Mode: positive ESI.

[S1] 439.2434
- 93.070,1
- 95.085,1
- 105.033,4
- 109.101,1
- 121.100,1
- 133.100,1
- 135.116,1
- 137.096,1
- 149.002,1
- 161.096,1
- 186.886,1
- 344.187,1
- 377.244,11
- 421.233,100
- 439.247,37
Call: Not annotated. RT = 581 s

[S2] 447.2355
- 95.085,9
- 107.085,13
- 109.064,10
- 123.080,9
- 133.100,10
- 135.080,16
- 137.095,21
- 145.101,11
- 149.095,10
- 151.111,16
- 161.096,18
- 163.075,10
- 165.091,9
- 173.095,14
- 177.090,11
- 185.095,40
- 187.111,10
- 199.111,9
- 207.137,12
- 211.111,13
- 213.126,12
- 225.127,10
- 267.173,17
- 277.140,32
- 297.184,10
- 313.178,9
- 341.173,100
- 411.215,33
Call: Small ions: 173.095 C12H13O+, 165.091 C10H13O2+, 149.095 C10H13O+, 145.101 C11H13+, 137.095 C9H13O+, 135.080 C9H11O+, 133.100 C10H13+, 123.080 C8H11O+, 109.064 C7H9O+, 107.085 C8H11+, 95.085 C7H11+. RT = 447 s

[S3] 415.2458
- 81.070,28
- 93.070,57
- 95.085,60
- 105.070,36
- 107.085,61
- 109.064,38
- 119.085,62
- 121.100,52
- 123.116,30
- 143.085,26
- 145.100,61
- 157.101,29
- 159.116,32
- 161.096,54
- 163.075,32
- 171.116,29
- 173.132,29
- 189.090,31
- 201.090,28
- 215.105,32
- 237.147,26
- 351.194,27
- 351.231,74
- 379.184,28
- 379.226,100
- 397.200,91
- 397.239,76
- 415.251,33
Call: Small ions: 173.132 C13H17+, 171.116 C13H15+, 159.116 C12H15+, 157.101 C12H13+, 145.100 C11H13+, 143.085 C11H11+, 123.116 C9H15+, 121.100 C9H13+, 119.085 C9H11+, 109.064 C7H9O+, 107.085 C8H11+, 105.070 C8H9+, 95.085 C7H11+, 93.070 C7H9+, 81.070 C6H9+. RT = 463 s

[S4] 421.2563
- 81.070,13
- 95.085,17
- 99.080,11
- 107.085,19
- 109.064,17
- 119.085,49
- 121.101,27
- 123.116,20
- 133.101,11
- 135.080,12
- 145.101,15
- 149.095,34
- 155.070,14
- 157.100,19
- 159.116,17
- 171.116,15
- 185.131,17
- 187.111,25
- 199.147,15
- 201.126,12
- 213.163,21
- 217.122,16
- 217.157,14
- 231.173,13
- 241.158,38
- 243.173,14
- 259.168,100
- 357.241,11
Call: Small ions: 171.116 C13H15+, 159.116 C12H15+, 157.100 C12H13+, 155.070 C8H11O3+, 149.095 C10H13O+, 145.101 C11H13+, 135.080 C9H11O+, 133.101 C10H13+, 123.116 C9H15+, 121.101 C9H13+, 119.085 C9H11+, 109.064 C7H9O+, 107.085 C8H11+, 99.080 C6H11O+, 95.085 C7H11+, 81.070 C6H9+. RT = 412 s

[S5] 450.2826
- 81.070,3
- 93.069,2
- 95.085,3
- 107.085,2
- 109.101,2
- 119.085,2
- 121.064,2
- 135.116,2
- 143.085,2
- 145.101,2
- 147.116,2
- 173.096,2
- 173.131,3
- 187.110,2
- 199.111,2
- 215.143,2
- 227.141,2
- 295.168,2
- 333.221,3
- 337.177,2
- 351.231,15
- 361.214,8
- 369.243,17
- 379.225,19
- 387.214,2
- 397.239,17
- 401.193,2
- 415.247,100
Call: No annotation. RT = 539 s

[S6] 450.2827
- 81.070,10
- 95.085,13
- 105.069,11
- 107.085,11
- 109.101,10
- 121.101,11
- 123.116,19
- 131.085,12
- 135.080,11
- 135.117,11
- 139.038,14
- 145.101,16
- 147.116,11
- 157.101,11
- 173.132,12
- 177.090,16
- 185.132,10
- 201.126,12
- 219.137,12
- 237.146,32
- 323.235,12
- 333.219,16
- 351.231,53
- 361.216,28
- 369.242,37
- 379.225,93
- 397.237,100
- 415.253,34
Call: Small ions: 173.132 C13H17+, 157.101 C12H13+, 147.116 C11H15+, 145.101 C11H13+, 139.038 C7H7O3+, 135.117 C10H15+, 135.080 C9H11O+, 131.085 C10H11+, 123.116 C9H15+, 121.101 C9H13+, 109.101 C8H13+, 107.085 C8H11+, 105.069 C8H9+, 95.085 C7H11+, 81.070 C6H9+. RT = 462 s

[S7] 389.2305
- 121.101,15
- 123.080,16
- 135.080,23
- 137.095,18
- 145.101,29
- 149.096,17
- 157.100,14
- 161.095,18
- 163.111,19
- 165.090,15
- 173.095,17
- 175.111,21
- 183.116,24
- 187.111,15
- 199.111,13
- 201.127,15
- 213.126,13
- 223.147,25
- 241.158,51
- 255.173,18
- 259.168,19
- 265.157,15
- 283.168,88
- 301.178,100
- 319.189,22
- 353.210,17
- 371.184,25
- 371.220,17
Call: Small ions: 163.111 C11H15O+, 161.095 C11H13O+, 157.100 C12H13+, 149.096 C10H13O+, 145.101 C11H13+, 137.095 C9H13O+, 135.080 C9H11O+, 123.080 C8H11O+, 121.101 C9H13+. RT = 436 s

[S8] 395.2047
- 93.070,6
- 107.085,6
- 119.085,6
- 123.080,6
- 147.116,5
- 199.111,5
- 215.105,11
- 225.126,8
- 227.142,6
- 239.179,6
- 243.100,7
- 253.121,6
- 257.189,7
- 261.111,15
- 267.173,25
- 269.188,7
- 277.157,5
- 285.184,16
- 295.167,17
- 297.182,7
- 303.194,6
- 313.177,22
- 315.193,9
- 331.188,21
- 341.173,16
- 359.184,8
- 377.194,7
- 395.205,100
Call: Small ions: 147.116 C11H15+, 123.080 C8H11O+, 119.085 C9H11+, 107.085 C8H11+, 93.070 C7H9+. RT = 423 s

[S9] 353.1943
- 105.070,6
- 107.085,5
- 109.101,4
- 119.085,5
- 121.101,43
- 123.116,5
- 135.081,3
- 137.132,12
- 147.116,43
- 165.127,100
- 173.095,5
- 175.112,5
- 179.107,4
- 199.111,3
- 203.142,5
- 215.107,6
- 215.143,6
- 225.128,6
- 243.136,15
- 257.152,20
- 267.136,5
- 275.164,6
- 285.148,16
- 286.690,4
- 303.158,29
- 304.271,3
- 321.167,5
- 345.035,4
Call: Small ions: 165.127 C11H17O+, 147.116 C11H15+, 137.132 C10H17+, 121.101 C9H13+, 119.085 C9H11+, 105.070 C8H9+. RT = 548 s

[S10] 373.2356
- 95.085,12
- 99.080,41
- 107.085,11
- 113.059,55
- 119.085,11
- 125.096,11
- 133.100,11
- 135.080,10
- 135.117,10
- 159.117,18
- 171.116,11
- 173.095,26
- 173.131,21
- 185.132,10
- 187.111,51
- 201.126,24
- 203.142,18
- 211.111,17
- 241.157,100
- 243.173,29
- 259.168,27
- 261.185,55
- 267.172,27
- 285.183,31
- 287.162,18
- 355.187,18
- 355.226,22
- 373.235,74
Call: Small ions: 171.116 C13H15+, 159.117 C12H15+, 135.117 C10H15+, 135.080 C9H11O+, 133.100 C10H13+, 125.096 C8H13O+, 119.085 C9H11+, 113.059 C6H9O2+, 107.085 C8H11+, 99.080 C6H11O+, 95.085 C7H11+. RT = 580 s

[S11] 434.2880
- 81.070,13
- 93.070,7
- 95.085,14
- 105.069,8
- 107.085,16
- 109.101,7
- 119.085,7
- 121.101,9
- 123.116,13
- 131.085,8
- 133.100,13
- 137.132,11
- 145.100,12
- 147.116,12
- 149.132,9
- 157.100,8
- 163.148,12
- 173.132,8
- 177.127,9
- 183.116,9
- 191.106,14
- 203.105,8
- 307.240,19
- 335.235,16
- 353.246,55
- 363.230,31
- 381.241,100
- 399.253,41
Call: Small ions: 173.132 C13H17+, 163.148 C12H19+, 157.100 C12H13+, 149.132 C11H17+, 145.100 C11H13+, 137.132 C10H17+, 133.100 C10H13+, 131.085 C10H11+, 123.116 C9H15+, 121.101 C9H13+, 119.085 C9H11+, 109.101 C8H13+, 107.085 C8H11+, 105.069 C8H9+, 95.085 C7H11+, 93.070 C7H9+, 81.070 C6H9+. RT = 581 s

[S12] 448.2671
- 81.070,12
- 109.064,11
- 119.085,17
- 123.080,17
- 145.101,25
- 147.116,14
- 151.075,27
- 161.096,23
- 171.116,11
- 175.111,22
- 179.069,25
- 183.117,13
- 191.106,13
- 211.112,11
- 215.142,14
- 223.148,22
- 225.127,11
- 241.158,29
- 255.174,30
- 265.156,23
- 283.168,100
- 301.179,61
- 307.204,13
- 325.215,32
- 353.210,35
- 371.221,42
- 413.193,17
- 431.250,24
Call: Small ions: 171.116 C13H15+, 151.075 C9H11O2+, 147.116 C11H15+, 145.101 C11H13+, 123.080 C8H11O+, 119.085 C9H11+, 109.064 C7H9O+, 81.070 C6H9+. RT = 501 s

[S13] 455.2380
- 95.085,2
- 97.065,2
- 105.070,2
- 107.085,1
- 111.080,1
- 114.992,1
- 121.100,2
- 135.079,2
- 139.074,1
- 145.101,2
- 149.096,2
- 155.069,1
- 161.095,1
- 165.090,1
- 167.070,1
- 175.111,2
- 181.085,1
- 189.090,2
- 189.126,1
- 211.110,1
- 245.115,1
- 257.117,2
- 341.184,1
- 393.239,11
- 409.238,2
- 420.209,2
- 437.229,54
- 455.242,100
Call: No confident match or formula. RT = 463 s

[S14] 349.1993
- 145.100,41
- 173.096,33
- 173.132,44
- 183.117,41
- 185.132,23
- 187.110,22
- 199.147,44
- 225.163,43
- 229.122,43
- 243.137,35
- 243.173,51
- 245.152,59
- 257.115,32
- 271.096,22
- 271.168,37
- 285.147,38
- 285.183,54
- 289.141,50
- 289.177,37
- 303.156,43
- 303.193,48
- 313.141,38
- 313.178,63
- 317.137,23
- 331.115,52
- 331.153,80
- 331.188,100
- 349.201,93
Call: Small ions: 173.132 C13H17+. RT = 443 s

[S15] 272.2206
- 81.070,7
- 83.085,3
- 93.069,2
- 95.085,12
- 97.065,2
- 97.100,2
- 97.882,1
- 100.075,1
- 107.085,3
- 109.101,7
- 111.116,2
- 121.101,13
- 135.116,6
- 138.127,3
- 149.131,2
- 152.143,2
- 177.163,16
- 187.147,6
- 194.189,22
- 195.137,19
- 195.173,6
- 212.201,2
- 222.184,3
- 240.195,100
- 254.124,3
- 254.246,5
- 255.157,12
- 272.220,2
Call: Small ions: 109.101 C8H13+, 95.085 C7H11+, 81.070 C6H9+. RT = 577 s

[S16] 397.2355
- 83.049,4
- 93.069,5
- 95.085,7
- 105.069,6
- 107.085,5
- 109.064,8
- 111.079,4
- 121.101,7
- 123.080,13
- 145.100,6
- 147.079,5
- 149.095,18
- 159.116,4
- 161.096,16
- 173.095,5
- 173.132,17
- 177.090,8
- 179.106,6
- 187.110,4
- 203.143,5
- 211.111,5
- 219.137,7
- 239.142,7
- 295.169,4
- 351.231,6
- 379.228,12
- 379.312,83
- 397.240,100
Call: Small ions: 173.132 C13H17+, 159.116 C12H15+, 149.095 C10H13O+, 147.079 C10H11O+, 123.080 C8H11O+, 121.101 C9H13+, 109.064 C7H9O+, 107.085 C8H11+, 105.069 C8H9+, 95.085 C7H11+, 93.069 C7H9+, 83.049 C5H7O+. RT = 580 s

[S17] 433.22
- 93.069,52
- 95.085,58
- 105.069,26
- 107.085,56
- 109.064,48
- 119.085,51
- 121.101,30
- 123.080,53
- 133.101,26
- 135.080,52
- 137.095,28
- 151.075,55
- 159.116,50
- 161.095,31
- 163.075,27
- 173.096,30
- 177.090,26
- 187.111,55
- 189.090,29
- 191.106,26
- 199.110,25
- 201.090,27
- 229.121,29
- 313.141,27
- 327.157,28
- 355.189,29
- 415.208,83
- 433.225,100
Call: Small ions: 161.095 C11H13O+, 159.116 C12H15+, 151.075 C9H11O2+, 137.095 C9H13O+, 135.080 C9H11O+, 133.101 C10H13+, 123.080 C8H11O+, 121.101 C9H13+, 119.085 C9H11+, 109.064 C7H9O+, 107.085 C8H11+, 105.069 C8H9+, 95.085 C7H11+, 93.069 C7H9+. RT = 438 s

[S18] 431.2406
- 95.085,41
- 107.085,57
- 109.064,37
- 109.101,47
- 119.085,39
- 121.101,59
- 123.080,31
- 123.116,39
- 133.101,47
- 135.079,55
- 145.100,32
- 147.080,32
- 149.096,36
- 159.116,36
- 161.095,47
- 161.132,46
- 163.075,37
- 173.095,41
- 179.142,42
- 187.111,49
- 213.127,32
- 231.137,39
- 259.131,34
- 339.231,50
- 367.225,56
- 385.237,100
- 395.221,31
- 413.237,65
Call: Small ions: 161.132 C12H17+, 159.116 C12H15+, 149.096 C10H13O+, 147.080 C10H11O+, 145.100 C11H13+, 133.101 C10H13+, 123.116 C9H15+, 123.080 C8H11O+, 121.101 C9H13+, 119.085 C9H11+, 109.101 C8H13+, 109.064 C7H9O+, 107.085 C8H11+, 95.085 C7H11+. RT = 475 s

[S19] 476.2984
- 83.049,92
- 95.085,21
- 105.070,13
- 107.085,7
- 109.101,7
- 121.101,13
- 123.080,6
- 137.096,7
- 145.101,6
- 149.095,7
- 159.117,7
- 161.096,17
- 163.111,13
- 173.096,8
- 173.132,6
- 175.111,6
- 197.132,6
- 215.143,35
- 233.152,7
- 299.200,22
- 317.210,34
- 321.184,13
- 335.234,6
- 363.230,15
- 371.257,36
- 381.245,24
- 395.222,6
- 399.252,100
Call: Small ions: 173.132 C13H17+, 163.111 C11H15O+, 159.117 C12H15+, 149.095 C10H13O+, 145.101 C11H13+, 137.096 C9H13O+, 123.080 C8H11O+, 121.101 C9H13+, 109.101 C8H13+, 107.085 C8H11+, 105.070 C8H9+, 95.085 C7H11+, 83.049 C5H7O+. RT = 562 s

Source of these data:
Source given for the study: environmental samples
Acquired on: Q Exactive
This injection: setting: Amazon rain-forest soil; method: C18 reverse phase, positive mode, Q Exactive; material: soil dissolved organic matter; extract: solid phase extraction (PPL), methanol
Dataset: Soil DOM
MassIVE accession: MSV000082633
